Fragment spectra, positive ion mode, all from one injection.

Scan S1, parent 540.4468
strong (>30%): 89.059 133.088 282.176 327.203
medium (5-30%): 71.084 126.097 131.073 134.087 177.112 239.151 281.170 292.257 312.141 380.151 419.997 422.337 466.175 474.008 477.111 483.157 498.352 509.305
Tentative composition C28H62NO8+. Confidence 0.43. Observed at 932 s.
Peak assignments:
239.151 = C10H23O6+
327.203 = C14H31O8+

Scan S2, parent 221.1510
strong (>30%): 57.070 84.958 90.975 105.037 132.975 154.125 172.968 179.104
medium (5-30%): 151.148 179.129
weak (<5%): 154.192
Composition C12H22NaO2+; not identified further. This ion alone may not settle the call. Some main peaks are unassigned, so the spectrum may be mixed. Observed at 928 s.

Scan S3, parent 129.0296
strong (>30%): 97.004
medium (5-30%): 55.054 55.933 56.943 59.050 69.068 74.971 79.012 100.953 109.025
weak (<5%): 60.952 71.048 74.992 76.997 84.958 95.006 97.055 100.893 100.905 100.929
Losses from the precursor: CH4O to 97.004. Observed at 928 s.

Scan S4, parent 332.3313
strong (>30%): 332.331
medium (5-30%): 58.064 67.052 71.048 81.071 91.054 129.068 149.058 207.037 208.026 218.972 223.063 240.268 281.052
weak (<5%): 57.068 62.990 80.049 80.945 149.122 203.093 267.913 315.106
[M]+ of C23H42N; a weak lead is Benzyl-dimethyl-tetradecylammonium, CCCCCCCCCCCCCC[N+](C)(C)Cc1ccccc1 or something close to it. Observed at 926 s.

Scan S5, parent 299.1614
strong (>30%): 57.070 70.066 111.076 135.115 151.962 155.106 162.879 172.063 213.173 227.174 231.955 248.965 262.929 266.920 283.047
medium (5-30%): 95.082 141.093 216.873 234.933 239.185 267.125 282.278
No annotation. Observed at 926 s.

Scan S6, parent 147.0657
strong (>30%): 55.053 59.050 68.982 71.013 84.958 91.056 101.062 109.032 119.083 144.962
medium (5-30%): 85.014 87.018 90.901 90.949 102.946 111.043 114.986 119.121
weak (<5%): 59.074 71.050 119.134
C6H11O4+; most likely C6H10O4 as [M+H]+. No structure assigned. Some main peaks are unassigned, so the spectrum may be mixed. Observed at 933 s.

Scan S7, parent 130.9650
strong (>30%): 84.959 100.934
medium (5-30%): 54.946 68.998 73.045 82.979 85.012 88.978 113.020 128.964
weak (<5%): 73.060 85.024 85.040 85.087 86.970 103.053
Reads as inorganic or metal-containing ion. Confidence 0.80. Observed at 929 s.

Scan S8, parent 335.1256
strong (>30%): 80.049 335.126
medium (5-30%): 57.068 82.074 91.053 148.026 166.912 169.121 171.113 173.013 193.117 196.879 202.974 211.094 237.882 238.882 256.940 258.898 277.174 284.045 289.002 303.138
Tentative composition C19H20NaO4+. Observed at 935 s.

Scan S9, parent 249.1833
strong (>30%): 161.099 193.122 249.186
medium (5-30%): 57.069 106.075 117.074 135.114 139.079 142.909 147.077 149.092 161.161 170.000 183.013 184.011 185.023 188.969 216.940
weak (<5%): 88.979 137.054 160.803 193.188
Tentative composition C16H25O2+. This scan alone may not settle the call. Observed at 933 s.

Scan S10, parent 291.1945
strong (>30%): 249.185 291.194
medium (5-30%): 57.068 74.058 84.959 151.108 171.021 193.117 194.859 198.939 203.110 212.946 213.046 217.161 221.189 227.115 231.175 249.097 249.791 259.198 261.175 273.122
Tentative composition C16H28NaO3+. This ion alone may not settle the call. Some main peaks are unassigned, so the spectrum may be mixed. Observed at 932 s.

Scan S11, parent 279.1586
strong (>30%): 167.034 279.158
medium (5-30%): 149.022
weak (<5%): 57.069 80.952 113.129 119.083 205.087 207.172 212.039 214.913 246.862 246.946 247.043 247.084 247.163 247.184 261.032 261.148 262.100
[M+H]+ of C16H22O4; a weak lead is MEHP, CCCCC(CC)COC(=O)c1ccccc1C(=O)O or something close to it. Likely class: Benzene and substituted derivatives. Confidence 0.63. Observed at 927 s.
Peak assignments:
57.069 = C4H9+
149.022 = C8H5O3+
167.034 = C8H7O4+
205.087 = C12H13O3+ (loss of C4H10O)
207.172 = C14H23O+ (loss of C2O3)
279.158 = precursor
Chance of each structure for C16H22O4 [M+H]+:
MEHP, CCCCC(CC)COC(=O)c1ccccc1C(=O)O 0.47
Octyl hydrogen phthalate, CCCCCCCCOC(=O)c1ccccc1C(=O)O 0.04
not listed 0.49

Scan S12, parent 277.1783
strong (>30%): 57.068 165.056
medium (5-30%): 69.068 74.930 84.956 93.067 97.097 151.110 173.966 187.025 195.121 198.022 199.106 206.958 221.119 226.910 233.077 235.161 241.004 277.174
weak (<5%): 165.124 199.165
Formula candidates: C17H25O3+, score 0.12. Observed at 937 s.

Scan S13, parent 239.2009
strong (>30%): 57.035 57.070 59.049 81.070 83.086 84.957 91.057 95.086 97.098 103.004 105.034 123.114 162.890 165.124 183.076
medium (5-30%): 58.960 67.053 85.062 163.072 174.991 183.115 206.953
Tentative composition C15H27O2+. Some main peaks are unassigned, so the spectrum may be mixed. Observed at 935 s.

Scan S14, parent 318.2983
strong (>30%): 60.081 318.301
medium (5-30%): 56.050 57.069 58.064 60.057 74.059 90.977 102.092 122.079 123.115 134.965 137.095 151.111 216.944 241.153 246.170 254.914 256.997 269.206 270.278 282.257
Formula candidates: C18H40NO3+, score 0.57. If C18H40NO3+: main product ions: 270.278 C17H36NO+, 151.111 C10H15O+, 137.095 C9H13O+, 102.092 C5H12NO+, 74.059 C3H8NO+, 60.081 C3H10N+, 58.064 C3H8N+, 57.069 C4H9+, 56.050 C3H6N+. Observed at 933 s.

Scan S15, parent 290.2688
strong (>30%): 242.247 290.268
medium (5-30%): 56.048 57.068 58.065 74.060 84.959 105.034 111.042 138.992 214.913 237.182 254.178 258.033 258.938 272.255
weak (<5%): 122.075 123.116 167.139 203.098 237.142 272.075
Tentative composition C16H36NO3+. Confidence 0.86. Observed at 932 s.
Peak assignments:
56.048 = C3H6N+
58.065 = C3H8N+
74.060 = C3H8NO+
123.116 = C9H15+
242.247 = C15H32NO+ (loss of CH4O2)
290.268 = precursor

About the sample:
MS platform: 6545 Q-TOF LC/MS
Run type: blank
Title: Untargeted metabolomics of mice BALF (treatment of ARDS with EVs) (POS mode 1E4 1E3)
